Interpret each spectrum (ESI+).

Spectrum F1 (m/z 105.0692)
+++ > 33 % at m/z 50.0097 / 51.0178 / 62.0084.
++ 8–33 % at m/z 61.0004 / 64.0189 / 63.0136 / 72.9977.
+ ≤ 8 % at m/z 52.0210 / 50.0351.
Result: The ion is C8H9+. Much of the strong signal is not assigned to this ion. Retention time: 120 s.

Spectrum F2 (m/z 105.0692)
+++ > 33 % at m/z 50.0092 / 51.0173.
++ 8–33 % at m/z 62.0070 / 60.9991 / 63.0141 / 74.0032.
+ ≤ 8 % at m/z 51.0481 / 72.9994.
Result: The ion is C8H9+. Much of the strong signal is not assigned to this ion. Retention time: 120 s.

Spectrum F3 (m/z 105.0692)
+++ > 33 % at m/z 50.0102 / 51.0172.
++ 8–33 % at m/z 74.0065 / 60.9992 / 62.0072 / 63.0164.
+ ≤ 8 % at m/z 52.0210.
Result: The ion is C8H9+. Much of the strong signal is not assigned to this ion. Retention time: 120 s.

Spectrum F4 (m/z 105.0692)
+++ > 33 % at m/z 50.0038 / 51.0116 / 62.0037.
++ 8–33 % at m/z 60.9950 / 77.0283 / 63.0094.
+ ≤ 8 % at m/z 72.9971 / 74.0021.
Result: The ion is C8H9+. A better scan would help confirm this. Much of the strong signal is not assigned to this ion. Retention time: 121 s.

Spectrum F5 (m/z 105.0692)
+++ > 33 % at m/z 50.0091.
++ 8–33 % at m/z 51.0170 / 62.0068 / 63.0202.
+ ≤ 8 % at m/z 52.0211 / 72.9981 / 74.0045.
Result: The ion is C8H9+. Much of the strong signal is not assigned to this ion. Retention time: 121 s.

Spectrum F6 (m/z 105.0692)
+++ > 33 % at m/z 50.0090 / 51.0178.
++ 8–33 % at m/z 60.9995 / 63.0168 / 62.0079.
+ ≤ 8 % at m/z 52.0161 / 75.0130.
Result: The ion is C8H9+. Much of the strong signal is not assigned to this ion. Retention time: 122 s.

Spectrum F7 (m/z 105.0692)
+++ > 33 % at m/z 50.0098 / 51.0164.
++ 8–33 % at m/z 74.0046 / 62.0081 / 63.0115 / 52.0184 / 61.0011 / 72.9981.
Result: The ion is C8H9+. Much of the strong signal is not assigned to this ion. Retention time: 122 s.

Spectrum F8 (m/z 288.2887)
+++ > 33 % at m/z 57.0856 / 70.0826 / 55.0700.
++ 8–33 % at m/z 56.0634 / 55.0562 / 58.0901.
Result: The ion is C17H38NO2+. A better scan would help confirm this. Much of the strong signal is not assigned to this ion. Retention time: 124 s.

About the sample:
Source: Antarctic bacteria
MS platform: Agilent QTOF
Medium: IMA
Dataset: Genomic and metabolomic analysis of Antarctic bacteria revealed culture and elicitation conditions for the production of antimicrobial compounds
